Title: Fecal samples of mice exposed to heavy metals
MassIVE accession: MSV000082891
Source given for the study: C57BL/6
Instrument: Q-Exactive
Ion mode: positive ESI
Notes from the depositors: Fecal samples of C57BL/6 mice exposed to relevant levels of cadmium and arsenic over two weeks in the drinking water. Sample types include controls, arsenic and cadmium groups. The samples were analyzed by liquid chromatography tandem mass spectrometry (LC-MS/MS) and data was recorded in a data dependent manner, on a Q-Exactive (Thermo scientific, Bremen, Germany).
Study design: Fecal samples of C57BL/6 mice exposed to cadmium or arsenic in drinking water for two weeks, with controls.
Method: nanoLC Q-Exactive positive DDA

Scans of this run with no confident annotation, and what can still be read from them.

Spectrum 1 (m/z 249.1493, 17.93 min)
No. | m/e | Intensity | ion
1 | 59.050 | 55 | C3H7O+
2 | 93.071 | 45 | C7H9+
3 | 95.086 | 33 | C7H11+
4 | 109.102 | 28 | C8H13+
5 | 121.102 | 23 | C9H13+
6 | 137.060 | 38 | C8H9O2+
7 | 161.097 | 57 | C11H13O+
8 | 185.133 | 36 | C14H17+
9 | 231.139 | 100 | C15H19O2+
10 | 249.148 | 55 | C15H21O3+ (precursor)
Annotation: Ion C15H21O3+, likely [M+H]+ of C15H20O3; structure open. Confidence 0.80.

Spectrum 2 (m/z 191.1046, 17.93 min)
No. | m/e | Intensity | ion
1 | 59.050 | 44 | C3H7O+
2 | 108.905 | 100 | 
3 | 109.066 | 37 | C7H9O+
4 | 109.102 | 45 | C8H13+
5 | 135.081 | 40 | C9H11O+
6 | 145.102 | 35 | 
7 | 146.061 | 52 | 
8 | 149.931 | 83 | 
9 | 173.133 | 46 | 
10 | 191.107 | 74 | C10H16NaO2+ (precursor)
Annotation: The ion is C10H16NaO2+. This ion alone may not settle the call. Confidence 0.98.

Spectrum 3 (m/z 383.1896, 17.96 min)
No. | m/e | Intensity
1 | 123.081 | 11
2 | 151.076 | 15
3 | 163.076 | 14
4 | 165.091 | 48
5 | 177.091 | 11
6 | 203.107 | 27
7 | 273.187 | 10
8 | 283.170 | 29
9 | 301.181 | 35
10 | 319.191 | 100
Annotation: Formula candidates: C20H31O5S+ 0.85. Assuming C20H31O5S+: fragment formulas: 319.191 C19H27O4+, 301.181 C19H25O3+, 283.170 C19H23O2+, 273.187 C18H25O2+, 203.107 C13H15O2+, 177.091 C11H13O2+, 165.091 C10H13O2+, 163.076 C10H11O2+, 151.076 C9H11O2+, 123.081 C8H11O+. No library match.

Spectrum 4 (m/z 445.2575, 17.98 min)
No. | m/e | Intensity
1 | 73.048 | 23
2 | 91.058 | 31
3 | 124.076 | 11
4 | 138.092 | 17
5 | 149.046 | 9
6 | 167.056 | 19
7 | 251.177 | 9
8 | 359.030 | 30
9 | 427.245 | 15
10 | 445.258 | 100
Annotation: The ion is C24H38NaO6+. This ion alone may not settle the call.

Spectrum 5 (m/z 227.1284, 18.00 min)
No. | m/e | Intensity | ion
1 | 81.071 | 67 | C6H9+
2 | 93.071 | 51 | C7H9+
3 | 95.086 | 87 | C7H11+
4 | 109.102 | 81 | C8H13+
5 | 121.102 | 54 | C9H13+
6 | 123.081 | 81 | C8H11O+
7 | 149.133 | 52 | C11H17+
8 | 163.149 | 62 | 
9 | 191.144 | 100 | 
10 | 209.154 | 99 | 
Annotation: Ion C12H19O4+, likely [M+H]+ of C12H18O4; structure open. Confidence 0.76.

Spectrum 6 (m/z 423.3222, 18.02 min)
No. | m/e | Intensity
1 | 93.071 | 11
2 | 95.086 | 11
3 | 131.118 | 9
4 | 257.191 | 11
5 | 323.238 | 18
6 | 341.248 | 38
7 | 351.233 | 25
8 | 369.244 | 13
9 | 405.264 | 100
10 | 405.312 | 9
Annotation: Small ions: 131.118 C6H15N2O+, 95.086 C7H11+, 93.071 C7H9+. No formula scored well. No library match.

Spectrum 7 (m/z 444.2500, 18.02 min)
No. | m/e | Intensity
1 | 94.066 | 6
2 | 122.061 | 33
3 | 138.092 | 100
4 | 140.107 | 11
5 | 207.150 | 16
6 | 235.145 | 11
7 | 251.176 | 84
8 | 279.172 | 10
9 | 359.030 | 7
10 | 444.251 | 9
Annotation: Small ions: 138.092 C8H12NO+, 122.061 C7H8NO+, 94.066 C6H8N+. Formula candidates: C24H34N3O5+ 0.46. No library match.

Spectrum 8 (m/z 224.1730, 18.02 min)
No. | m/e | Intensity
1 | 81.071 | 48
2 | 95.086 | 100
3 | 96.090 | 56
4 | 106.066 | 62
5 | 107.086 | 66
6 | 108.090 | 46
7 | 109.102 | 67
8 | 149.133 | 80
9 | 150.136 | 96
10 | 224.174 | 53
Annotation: The ion is C14H23O2+. The selected precursor is its M+1 isotope peak. Confidence 0.95.

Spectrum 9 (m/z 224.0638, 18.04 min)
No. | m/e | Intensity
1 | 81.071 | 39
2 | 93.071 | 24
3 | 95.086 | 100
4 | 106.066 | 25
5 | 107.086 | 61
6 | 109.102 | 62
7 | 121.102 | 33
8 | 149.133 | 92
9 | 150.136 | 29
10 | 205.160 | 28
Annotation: No formula scored well. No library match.

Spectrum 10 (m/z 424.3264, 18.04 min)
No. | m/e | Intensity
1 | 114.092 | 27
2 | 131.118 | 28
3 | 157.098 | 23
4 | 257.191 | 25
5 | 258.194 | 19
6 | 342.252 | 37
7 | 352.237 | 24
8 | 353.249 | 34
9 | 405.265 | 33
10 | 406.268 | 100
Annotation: Small ions: 157.098 C7H13N2O2+, 131.118 C6H15N2O+, 114.092 C6H12NO+. No formula scored well. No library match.

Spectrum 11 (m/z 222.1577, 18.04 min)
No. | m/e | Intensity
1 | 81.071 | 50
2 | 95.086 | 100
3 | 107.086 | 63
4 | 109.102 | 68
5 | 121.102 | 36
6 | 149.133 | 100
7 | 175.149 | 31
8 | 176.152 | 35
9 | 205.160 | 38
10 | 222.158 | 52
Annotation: The ion is C14H21O2+. The selected precursor is its M+1 isotope peak. Confidence 0.92.

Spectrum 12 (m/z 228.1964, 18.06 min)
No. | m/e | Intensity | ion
1 | 69.071 | 28 | C5H9+
2 | 81.071 | 34 | C6H9+
3 | 83.086 | 39 | C6H11+
4 | 95.086 | 74 | C7H11+
5 | 109.102 | 65 | C8H13+
6 | 135.045 | 100 | 
7 | 143.086 | 40 | 
8 | 149.060 | 76 | 
9 | 175.149 | 82 | C13H19+
10 | 193.160 | 35 | C13H21O+
Annotation: Ion C13H26NO2+, likely [M+NH4]+ of C13H22O2; structure open. Confidence 0.85.

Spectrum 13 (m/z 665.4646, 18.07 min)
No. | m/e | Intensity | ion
1 | 175.149 | 20 | C13H19+
2 | 193.160 | 26 | C13H21O+
3 | 221.154 | 54 | C14H21O2+
4 | 239.165 | 9 | C14H23O3+
5 | 247.170 | 13 | C16H23O2+
6 | 261.186 | 8 | C17H25O2+
7 | 337.254 | 11 | C24H33O+
8 | 355.264 | 100 | C24H35O2+
9 | 356.268 | 11 | 
10 | 373.275 | 69 | C24H37O3+
Annotation: Tentative composition C38H65O9+. Confidence 0.55.

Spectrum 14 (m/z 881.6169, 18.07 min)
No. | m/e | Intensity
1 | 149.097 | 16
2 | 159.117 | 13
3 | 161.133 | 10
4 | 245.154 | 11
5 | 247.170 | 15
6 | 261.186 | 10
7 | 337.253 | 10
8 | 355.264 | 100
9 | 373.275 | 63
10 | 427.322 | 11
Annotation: Small ions: 161.133 C12H17+, 159.117 C12H15+, 149.097 C10H13O+. No formula scored well. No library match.

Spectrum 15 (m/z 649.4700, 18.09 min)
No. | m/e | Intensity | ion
1 | 95.086 | 17 | C7H11+
2 | 107.086 | 10 | C8H11+
3 | 109.102 | 10 | C8H13+
4 | 149.133 | 22 | C11H17+
5 | 205.159 | 19 | C14H21O+
6 | 223.064 | 28 | 
7 | 223.170 | 50 | C14H23O2+
8 | 247.170 | 10 | C16H23O2+
9 | 355.264 | 100 | C24H35O2+
10 | 373.275 | 79 | C24H37O3+
Annotation: Ion C38H65O8+, likely [M+H]+ of C38H64O8; structure open. Confidence 0.88.
Ranked candidates for C38H64O8 [M+H]+: CC(CCC(=O)O)C1CCC2C3C(O)CC4CC(OC(=O)CCCCCCCCCCCCC(=O)O)CCC4(C)C3CC(O)C12C (in silico), p=15%; other, p=85%

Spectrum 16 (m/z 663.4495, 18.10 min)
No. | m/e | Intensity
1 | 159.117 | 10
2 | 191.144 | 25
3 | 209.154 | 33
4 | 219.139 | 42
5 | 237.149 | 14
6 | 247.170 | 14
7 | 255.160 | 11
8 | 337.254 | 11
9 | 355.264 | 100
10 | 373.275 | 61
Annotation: Formula candidates: C38H63O9+ 0.52. If right, neutral C38H62O9, [M+H]+. Assuming C38H63O9+: fragment formulas: 373.275 C24H37O3+, 355.264 C24H35O2+, 337.254 C24H33O+, 255.160 C14H23O4+, 247.170 C16H23O2+, 237.149 C14H21O3+, 219.139 C14H19O2+, 209.154 C13H21O2+, 191.144 C13H19O+, 159.117 C12H15+. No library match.

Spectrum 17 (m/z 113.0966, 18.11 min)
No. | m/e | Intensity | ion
1 | 57.035 | 23 | C3H5O+
2 | 57.071 | 11 | C4H9+
3 | 65.040 | 7 | C5H5+
4 | 67.055 | 100 | C5H7+
5 | 69.071 | 10 | C5H9+
6 | 71.050 | 41 | C4H7O+
7 | 85.066 | 20 | C5H9O+
8 | 95.050 | 76 | 
9 | 95.086 | 54 | C7H11+
10 | 113.097 | 41 | C7H13O+ (precursor)
Annotation: Ion C7H13O+, likely [M+H]+ of C7H12O; structure open. Confidence 0.78.
Ranked candidates for C7H12O [M+H]+: 4-Heptenal, CCC=CCCC=O, p=4%; 1-Hepten-3-one, C=CC(=O)CCCC, p=4%; 3-ethylpenta-1,4-dien-3-ol, C=CC(O)(C=C)CC, p=4%; 1,6-Heptadien-4-ol, C=CCC(O)CC=C, p=3%; other, p=85%

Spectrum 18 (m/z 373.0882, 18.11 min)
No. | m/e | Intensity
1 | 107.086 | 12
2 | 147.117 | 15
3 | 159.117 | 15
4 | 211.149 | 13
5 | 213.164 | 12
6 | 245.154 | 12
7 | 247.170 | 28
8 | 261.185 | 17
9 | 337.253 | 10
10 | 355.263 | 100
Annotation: Small ions: 159.117 C12H15+, 147.117 C11H15+, 107.086 C8H11+. No formula scored well. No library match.

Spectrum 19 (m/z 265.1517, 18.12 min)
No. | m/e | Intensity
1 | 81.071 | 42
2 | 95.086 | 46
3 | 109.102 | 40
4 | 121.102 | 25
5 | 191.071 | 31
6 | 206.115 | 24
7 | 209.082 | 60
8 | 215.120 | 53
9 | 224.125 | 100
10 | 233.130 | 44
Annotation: Small ions: 121.102 C9H13+, 109.102 C8H13+, 95.086 C7H11+, 81.071 C6H9+. No formula scored well. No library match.

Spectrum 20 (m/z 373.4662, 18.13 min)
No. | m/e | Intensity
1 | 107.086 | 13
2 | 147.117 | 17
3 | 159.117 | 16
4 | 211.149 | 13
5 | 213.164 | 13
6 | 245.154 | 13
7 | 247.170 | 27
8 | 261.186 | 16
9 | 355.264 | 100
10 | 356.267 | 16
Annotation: Small ions: 159.117 C12H15+, 147.117 C11H15+, 107.086 C8H11+. No formula scored well. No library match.

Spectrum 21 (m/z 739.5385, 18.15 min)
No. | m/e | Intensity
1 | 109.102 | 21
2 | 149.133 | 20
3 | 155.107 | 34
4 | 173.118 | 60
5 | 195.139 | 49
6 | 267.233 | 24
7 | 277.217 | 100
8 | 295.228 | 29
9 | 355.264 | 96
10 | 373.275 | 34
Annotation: Formula candidates: C42H75O10+ 0.58; C41H76N2O7P+ 0.10. If right, neutral C42H74O10, [M+H]+. Assuming C42H75O10+: fragment formulas: 373.275 C24H37O3+, 355.264 C24H35O2+, 295.228 C18H31O3+, 277.217 C18H29O2+, 267.233 C17H31O2+, 195.139 C12H19O2+, 173.118 C9H17O3+, 155.107 C9H15O2+, 149.133 C11H17+, 109.102 C8H13+. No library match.

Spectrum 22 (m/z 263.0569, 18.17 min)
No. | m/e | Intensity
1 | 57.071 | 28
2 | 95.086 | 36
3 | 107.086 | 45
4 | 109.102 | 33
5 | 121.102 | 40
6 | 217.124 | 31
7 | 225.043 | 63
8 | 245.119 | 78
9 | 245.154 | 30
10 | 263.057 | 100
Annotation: Small ions: 121.102 C9H13+, 107.086 C8H11+, 57.071 C4H9+. No formula scored well. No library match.

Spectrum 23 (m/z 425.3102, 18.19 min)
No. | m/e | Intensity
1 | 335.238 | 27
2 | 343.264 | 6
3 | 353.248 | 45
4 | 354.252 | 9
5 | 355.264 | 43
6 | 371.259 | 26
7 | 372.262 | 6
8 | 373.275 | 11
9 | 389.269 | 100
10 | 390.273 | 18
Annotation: Tentatively CC(CCC(=O)O)C1CCC2C3C(=O)C(O)C4CC(O)CCC4(C)C3CCC12C or a related isomer (C24H38O5, [M+NH4]+). Class: Steroids and steroid derivatives. The selected precursor is its M+1 isotope peak. Confidence 0.69.

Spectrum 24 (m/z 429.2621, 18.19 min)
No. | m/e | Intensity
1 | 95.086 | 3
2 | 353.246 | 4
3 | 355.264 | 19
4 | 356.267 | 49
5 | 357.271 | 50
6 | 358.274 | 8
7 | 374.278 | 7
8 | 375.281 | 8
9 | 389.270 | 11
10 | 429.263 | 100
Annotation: Ion C24H38NaO5+, likely [M+Na]+ of C24H38O5; structure open.

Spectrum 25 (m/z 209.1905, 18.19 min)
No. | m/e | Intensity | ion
1 | 69.071 | 73 | C5H9+
2 | 81.071 | 56 | C6H9+
3 | 93.071 | 42 | C7H9+
4 | 95.086 | 78 | C7H11+
5 | 107.086 | 49 | C8H11+
6 | 109.066 | 37 | C7H9O+
7 | 109.102 | 100 | C8H13+
8 | 121.102 | 38 | C9H13+
9 | 135.117 | 56 | C10H15+
10 | 191.144 | 38 | 
Annotation: Ion C14H25O+, likely [M+H-H2O]+ of C14H26O2; structure open. Class: Fatty Acyls. Confidence 0.84.

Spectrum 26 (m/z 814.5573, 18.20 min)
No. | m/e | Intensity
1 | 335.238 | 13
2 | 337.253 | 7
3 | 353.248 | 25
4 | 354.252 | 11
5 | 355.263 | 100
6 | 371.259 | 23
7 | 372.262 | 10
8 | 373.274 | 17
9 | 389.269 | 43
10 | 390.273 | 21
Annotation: The ion is C48H77O10+. The selected precursor is its M+1 isotope peak.

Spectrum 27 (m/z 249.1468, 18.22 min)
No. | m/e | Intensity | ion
1 | 59.050 | 61 | C3H7O+
2 | 93.071 | 35 | C7H9+
3 | 95.086 | 17 | C7H11+
4 | 121.102 | 22 | C9H13+
5 | 137.060 | 14 | C8H9O2+
6 | 161.097 | 22 | C11H13O+
7 | 175.149 | 13 | C13H19+
8 | 203.144 | 15 | 
9 | 231.139 | 15 | 
10 | 249.147 | 100 | C13H22NaO3+ (precursor)
Annotation: Ion C13H22NaO3+, likely [M+Na]+ of C13H22O3; structure open. This ion alone may not settle the call. Confidence 0.75.

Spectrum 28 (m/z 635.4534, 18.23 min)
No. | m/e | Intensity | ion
1 | 133.102 | 5 | C10H13+
2 | 135.117 | 12 | C10H15+
3 | 137.097 | 6 | C9H13O+
4 | 163.149 | 8 | C12H19+
5 | 173.133 | 7 | C13H17+
6 | 191.144 | 53 | C13H19O+
7 | 209.154 | 100 | C13H21O2+
8 | 227.163 | 7 | 
9 | 355.265 | 64 | C24H35O2+
10 | 373.274 | 5 | C24H37O3+
Annotation: Tentative composition C37H63O8+. Confidence 0.81.

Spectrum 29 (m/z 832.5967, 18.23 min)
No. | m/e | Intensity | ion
1 | 335.238 | 7 | C24H31O+
2 | 337.253 | 5 | C24H33O+
3 | 353.248 | 29 | C24H33O2+
4 | 355.264 | 80 | C24H35O2+
5 | 371.259 | 100 | C24H35O3+
6 | 372.263 | 6 | 
7 | 373.274 | 45 | C24H37O3+
8 | 389.269 | 13 | C24H37O4+
9 | 390.273 | 5 | 
10 | 424.307 | 23 | C24H42NO5+
Annotation: Tentative composition C48H82NO10+. Confidence 0.57.

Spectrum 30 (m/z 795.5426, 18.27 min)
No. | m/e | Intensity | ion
1 | 159.117 | 4 | C12H15+
2 | 317.228 | 7 | C24H29+
3 | 325.253 | 4 | 
4 | 335.238 | 32 | C24H31O+
5 | 343.264 | 12 | C23H35O2+
6 | 353.248 | 100 | C24H33O2+
7 | 371.259 | 92 | C24H35O3+
8 | 389.270 | 32 | C24H37O4+
9 | 723.500 | 4 | 
10 | 741.512 | 9 | C48H69O6+
Annotation: Tentative composition C48H75O9+. This ion alone may not settle the call. Confidence 0.90.

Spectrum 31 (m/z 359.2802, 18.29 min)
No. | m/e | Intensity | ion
1 | 81.071 | 20 | C6H9+
2 | 93.071 | 16 | C7H9+
3 | 95.050 | 24 | C6H7O+
4 | 95.086 | 19 | C7H11+
5 | 109.065 | 100 | C7H9O+
6 | 109.102 | 16 | C8H13+
7 | 111.081 | 15 | C7H11O+
8 | 121.102 | 27 | C9H13+
9 | 149.133 | 16 | C11H17+
10 | 209.191 | 16 | C14H25O+
Annotation: Ion C20H39O5+, likely [M+H]+ of C20H38O5; structure open. Confidence 0.90.

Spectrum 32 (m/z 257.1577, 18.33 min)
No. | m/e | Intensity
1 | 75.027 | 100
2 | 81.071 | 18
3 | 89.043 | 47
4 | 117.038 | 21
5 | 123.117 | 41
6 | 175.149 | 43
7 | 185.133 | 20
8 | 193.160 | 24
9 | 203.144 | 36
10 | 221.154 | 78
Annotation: Formula candidates: C14H25O2S+ 0.88. Assuming C14H25O2S+: main product ions: 221.154 C14H21O2+, 203.144 C14H19O+, 193.160 C13H21O+, 185.133 C14H17+, 175.149 C13H19+, 123.117 C9H15+, 117.038 C5H9OS+, 89.043 C4H9S+, 81.071 C6H9+, 75.027 C3H7S+. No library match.

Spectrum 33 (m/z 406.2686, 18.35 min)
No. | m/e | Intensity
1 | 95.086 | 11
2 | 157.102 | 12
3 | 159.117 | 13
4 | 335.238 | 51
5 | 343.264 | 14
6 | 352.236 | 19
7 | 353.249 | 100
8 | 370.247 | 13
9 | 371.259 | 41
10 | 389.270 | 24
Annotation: Tentative composition C24H37O5+. The selected precursor is its M+1 isotope peak.

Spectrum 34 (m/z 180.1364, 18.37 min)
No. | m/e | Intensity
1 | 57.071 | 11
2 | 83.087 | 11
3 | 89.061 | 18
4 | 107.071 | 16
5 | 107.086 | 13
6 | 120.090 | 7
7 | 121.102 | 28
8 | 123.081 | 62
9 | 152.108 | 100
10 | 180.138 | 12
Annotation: Tentative composition C9H19NNaO+. This ion alone may not settle the call.
